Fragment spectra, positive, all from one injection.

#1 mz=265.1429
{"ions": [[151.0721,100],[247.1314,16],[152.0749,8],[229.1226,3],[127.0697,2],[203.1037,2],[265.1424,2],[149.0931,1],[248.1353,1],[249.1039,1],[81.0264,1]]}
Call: The ion is C15H21O4+. May be an in-source fragment. Much of the strong signal is not assigned to this ion. tR 2.8 min.

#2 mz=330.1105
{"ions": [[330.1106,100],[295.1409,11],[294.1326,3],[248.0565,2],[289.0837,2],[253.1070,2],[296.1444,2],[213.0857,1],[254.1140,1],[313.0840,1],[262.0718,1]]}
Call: Tentative composition C16H17ClN5O+. (p = 0.63). tR 3.0 min.
Fragment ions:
248.0565 = C12H11ClN3O+ (loss of C4H6N2)
253.1070 = C14H13N4O+ (loss of C2H4ClN)
262.0718 = C13H13ClN3O+ (loss of C3H4N2)
289.0837 = C14H14ClN4O+ (loss of C2H3N)
294.1326 = C16H16N5O+ (loss of HCl)
313.0840 = C16H14ClN4O+ (loss of NH3)
330.1106 = C16H17ClN5O+ precursor

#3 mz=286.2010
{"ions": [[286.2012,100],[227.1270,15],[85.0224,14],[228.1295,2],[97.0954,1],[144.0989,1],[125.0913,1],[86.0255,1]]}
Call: The ion is C15H28NO4+. tR 2.9 min.

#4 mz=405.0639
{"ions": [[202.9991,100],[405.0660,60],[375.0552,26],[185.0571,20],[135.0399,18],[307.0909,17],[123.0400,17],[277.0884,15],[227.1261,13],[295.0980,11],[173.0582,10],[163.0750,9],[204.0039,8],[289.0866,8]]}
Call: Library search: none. No formula scored well. tR 3.1 min.

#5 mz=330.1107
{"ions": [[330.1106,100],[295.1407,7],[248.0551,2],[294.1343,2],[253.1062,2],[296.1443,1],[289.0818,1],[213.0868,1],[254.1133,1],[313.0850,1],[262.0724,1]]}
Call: Tentative composition C16H17ClN5O+. (p = 0.63). tR 3.0 min.
Fragment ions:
248.0551 = C12H11ClN3O+ (loss of C4H6N2)
253.1062 = C14H13N4O+ (loss of C2H4ClN)
262.0724 = C13H13ClN3O+ (loss of C3H4N2)
289.0818 = C14H14ClN4O+ (loss of C2H3N)
294.1343 = C16H16N5O+ (loss of HCl)
313.0850 = C16H14ClN4O+ (loss of NH3)
330.1106 = C16H17ClN5O+ precursor

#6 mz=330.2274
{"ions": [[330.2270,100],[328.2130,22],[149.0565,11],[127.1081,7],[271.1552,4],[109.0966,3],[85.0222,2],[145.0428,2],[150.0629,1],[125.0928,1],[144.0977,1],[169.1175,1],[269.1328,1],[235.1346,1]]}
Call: The ion is C17H32NO5+. A better scan would help confirm this. tR 2.9 min.

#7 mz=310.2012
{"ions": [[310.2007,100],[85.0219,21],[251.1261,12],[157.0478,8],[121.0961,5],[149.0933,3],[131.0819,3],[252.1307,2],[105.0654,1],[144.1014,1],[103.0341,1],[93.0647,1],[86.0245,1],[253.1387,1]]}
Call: The ion is C17H28NO4+. tR 3.0 min.

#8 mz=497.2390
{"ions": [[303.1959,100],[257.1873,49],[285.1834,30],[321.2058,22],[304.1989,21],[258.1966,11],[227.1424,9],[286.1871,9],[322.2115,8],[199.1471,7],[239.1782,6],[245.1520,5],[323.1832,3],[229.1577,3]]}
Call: Likely formula C25H36O10 ([M+H]+, ion C25H37O10+). (p = 0.87). tR 2.9 min.
Candidates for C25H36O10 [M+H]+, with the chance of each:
0.12 Atractyligenin 2-glucuronide, C=C1C2CCC3C4(C)CC(OC5OC(C(=O)O)C(O)C(O)C5O)CC(C(=O)O)C4CCC3(C2)C1O
0.88 none of these
Fragment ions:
199.1471 = C15H19+
227.1424 = C16H19O+
239.1782 = C18H23+
245.1520 = C16H21O2+
257.1873 = C18H25O+
285.1834 = C19H25O2+
303.1959 = C19H27O3+
321.2058 = C19H29O4+

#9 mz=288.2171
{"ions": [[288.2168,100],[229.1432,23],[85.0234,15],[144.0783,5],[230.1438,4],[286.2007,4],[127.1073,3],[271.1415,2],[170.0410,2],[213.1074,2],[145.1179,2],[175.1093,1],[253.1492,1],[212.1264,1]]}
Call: The ion is C15H30NO4+. tR 3.0 min.

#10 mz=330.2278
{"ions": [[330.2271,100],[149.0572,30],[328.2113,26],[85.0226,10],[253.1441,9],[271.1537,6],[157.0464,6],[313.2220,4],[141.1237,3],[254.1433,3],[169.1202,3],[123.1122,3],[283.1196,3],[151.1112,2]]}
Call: Tentative composition C17H32NO5+. tR 2.8 min.

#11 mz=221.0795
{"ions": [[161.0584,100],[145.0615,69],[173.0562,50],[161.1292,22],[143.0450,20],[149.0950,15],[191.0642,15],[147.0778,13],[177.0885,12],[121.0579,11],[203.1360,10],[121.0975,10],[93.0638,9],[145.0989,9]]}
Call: Tentative composition C12H13O4+. Much of the strong signal is not assigned to this ion. tR 3.0 min.

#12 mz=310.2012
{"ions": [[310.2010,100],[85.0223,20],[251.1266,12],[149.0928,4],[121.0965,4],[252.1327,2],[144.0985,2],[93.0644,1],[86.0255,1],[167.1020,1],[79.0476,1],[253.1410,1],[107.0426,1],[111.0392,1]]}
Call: The ion is C17H28NO4+. tR 3.1 min.

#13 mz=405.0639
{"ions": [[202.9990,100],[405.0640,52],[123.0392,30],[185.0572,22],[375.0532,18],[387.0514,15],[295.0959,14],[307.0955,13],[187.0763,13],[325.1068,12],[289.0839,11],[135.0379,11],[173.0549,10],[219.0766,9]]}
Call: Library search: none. Tentative formulas, best first: C17H19ClN2NaO4S+ (score 0.11, explains 96%). Precursor loses H2O to 387.0514, CH2O to 375.0532, SO3 to 325.1068. tR 3.1 min.

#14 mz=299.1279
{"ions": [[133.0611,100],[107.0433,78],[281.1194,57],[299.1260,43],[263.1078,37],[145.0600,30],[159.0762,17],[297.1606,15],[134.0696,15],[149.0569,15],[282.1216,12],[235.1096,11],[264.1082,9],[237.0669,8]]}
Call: The ion is C18H19O4+. Much of the strong signal is not assigned to this ion. tR 2.9 min.

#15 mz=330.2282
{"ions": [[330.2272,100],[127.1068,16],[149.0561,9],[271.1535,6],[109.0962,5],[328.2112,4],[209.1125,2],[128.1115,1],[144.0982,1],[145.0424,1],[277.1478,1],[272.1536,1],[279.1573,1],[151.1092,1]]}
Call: Tentative composition C17H32NO5+. A better scan would help confirm this. tR 3.0 min.

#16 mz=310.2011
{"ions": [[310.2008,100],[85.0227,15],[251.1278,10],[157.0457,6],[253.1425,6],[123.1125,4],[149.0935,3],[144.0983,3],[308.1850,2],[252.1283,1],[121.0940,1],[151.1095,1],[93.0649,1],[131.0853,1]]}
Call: The ion is C15H29NNaO4+. Another ion of the same compound would help confirm this. tR 3.0 min.

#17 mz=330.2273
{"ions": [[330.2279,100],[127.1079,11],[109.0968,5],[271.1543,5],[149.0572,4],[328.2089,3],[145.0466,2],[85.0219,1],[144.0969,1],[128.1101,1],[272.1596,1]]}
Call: Tentative composition C17H32NO5+. A better scan would help confirm this. tR 2.9 min.

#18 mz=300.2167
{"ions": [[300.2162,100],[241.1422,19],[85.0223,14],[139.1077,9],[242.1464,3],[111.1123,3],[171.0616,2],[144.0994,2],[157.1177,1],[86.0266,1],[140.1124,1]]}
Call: Tentative composition C16H30NO4+. A better scan would help confirm this. tR 3.0 min.

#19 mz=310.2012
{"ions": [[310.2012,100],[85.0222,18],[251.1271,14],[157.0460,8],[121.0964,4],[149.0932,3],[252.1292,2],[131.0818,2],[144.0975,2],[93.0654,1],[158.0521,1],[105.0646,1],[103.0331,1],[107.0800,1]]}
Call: The ion is C15H29NNaO4+. Another ion of the same compound would help confirm this. tR 3.0 min.

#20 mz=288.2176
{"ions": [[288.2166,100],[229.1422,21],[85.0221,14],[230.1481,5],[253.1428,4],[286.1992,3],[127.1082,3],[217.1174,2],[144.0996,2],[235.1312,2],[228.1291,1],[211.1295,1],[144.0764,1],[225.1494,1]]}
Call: The ion is C15H30NO4+. A better scan would help confirm this. tR 2.9 min.

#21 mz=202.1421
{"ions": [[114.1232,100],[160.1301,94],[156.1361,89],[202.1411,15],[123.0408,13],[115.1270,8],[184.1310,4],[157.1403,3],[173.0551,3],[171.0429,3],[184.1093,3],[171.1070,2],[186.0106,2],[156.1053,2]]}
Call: The ion is C10H20NO3+. A better scan would help confirm this. Much of the strong signal is not assigned to this ion. tR 3.1 min.

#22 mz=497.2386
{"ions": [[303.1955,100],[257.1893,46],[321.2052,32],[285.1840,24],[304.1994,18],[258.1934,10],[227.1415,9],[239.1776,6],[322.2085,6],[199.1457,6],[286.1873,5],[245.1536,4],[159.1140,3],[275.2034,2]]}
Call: Likely formula C25H36O10 ([M+H]+, ion C25H37O10+). (p = 0.89). tR 2.9 min.
Candidates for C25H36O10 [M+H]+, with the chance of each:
0.12 Atractyligenin 2-glucuronide, C=C1C2CCC3C4(C)CC(OC5OC(C(=O)O)C(O)C(O)C5O)CC(C(=O)O)C4CCC3(C2)C1O
0.88 none of these
Fragment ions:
199.1457 = C15H19+
227.1415 = C16H19O+
239.1776 = C18H23+
245.1536 = C16H21O2+
257.1893 = C18H25O+
285.1840 = C19H25O2+
303.1955 = C19H27O3+
321.2052 = C19H29O4+

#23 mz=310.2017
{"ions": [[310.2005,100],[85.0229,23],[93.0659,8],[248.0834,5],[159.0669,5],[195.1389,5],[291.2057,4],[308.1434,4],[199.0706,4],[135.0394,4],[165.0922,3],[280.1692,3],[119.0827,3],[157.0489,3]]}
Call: The ion is C17H28NO4+. A better scan would help confirm this. tR 2.9 min.

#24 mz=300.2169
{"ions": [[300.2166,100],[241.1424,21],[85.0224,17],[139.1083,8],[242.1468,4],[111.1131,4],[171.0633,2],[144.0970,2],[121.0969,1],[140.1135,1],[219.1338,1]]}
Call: Tentative composition C16H30NO4+. A better scan would help confirm this. tR 3.0 min.

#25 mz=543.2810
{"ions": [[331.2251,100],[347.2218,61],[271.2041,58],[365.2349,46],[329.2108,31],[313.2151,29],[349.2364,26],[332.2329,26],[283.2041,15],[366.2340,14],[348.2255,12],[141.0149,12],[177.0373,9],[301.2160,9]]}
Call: Likely formula C27H42O11 ([M+H]+, ion C27H43O11+). (p = 0.86). tR 3.0 min.
Candidates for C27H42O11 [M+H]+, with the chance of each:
0.15 CC12CCC(OC3OC(C(=O)O)C(O)C(O)C3O)CC1CCC1C2C(=O)CC2(C)C1CCC2(O)C(O)CO
0.10 Cortolone-3-glucuronide, CC12CC(OC3OC(C(=O)O)C(O)C(O)C3O)CCC1CCC1C2C(=O)CC2(C)C1CCC2(O)C(O)CO
0.04 CC12CCC(O)CC1CCC1C2C(O)CC2(C)C1CCC2(O)C(=O)COC1OC(C(=O)O)C(O)C(O)C1O
0.71 none of these
Fragment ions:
177.0373 = C6H9O6+
271.2041 = C19H27O+
283.2041 = C20H27O+
301.2160 = C20H29O2+
313.2151 = C21H29O2+
329.2108 = C21H29O3+
331.2251 = C21H31O3+
347.2218 = C21H31O4+
349.2364 = C21H33O4+

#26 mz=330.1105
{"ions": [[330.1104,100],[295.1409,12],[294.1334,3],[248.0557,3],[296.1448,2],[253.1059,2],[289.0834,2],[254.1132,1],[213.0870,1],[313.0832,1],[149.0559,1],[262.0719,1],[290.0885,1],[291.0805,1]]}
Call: Tentative composition C16H17ClN5O+. (p = 0.63). tR 3.0 min.
Fragment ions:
248.0557 = C12H11ClN3O+ (loss of C4H6N2)
253.1059 = C14H13N4O+ (loss of C2H4ClN)
262.0719 = C13H13ClN3O+ (loss of C3H4N2)
289.0834 = C14H14ClN4O+ (loss of C2H3N)
294.1334 = C16H16N5O+ (loss of HCl)
313.0832 = C16H14ClN4O+ (loss of NH3)
330.1104 = C16H17ClN5O+ precursor

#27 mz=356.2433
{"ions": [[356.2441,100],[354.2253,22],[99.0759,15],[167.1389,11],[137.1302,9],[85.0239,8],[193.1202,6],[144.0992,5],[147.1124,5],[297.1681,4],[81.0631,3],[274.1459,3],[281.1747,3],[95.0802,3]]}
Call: Tentative composition C19H34NO5+. This spectrum alone may not be enough to confirm it. tR 3.1 min.

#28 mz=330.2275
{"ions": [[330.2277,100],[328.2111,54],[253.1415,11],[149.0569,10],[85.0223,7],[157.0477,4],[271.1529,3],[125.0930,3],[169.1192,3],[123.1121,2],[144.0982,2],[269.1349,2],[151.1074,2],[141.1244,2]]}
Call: Tentative composition C17H32NO5+. tR 2.8 min.

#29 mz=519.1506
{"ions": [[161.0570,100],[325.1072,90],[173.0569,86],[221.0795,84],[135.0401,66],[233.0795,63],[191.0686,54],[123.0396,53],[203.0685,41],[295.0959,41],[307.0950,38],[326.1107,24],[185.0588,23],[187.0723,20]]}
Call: The ion is C25H27O12+. Likely class: Lignan glycosides. (p = 0.99). tR 3.0 min.
Fragment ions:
185.0588 = C12H9O2+
191.0686 = C11H11O3+
203.0685 = C12H11O3+
221.0795 = C12H13O4+
233.0795 = C13H13O4+
295.0959 = C18H15O4+
307.0950 = C19H15O4+
325.1072 = C19H17O5+

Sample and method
Organism: Homo sapiens
Acquired on: maXis
Study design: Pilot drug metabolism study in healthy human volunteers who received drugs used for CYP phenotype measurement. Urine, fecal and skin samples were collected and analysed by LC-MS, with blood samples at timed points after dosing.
Clinical group: healthy
Material: urine
Title: DrugMetabolism
Tags: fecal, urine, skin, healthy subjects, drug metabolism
